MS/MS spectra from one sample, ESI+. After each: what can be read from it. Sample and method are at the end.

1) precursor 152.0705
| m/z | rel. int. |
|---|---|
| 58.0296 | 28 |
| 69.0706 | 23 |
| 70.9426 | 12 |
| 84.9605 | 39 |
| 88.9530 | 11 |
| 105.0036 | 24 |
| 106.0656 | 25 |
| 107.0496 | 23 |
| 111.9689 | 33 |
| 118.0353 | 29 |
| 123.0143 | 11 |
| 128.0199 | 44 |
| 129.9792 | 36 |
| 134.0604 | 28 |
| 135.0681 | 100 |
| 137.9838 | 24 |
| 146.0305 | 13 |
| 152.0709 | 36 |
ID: Composition C8H10NO2+; not identified further. May be an in-source fragment. Some main peaks are unassigned, so the spectrum may be mixed. RT 6.2 min.

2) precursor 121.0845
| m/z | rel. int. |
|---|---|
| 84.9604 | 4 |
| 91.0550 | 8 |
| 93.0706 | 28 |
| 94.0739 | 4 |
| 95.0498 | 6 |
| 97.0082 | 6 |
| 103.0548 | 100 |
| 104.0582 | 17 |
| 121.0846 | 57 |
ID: Unknown. RT 6.2 min.

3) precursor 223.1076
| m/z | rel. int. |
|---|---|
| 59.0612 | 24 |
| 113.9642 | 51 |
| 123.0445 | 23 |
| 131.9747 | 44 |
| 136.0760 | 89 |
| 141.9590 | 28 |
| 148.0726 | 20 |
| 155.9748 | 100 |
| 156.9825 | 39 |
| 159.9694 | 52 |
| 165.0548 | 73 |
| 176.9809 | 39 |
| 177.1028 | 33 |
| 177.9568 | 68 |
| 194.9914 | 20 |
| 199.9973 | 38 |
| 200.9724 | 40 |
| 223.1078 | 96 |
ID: Likely formula C11H14N2O3 ([M+H]+, ion C11H15N2O3+). Some main peaks are unassigned, so the spectrum may be mixed. RT 6.1 min.

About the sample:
Organism: Equus caballus
Run details: health: equine metabolic syndrome (EMS treated group); material: blood plasma; method: dd-MS2 acquisition
Dataset: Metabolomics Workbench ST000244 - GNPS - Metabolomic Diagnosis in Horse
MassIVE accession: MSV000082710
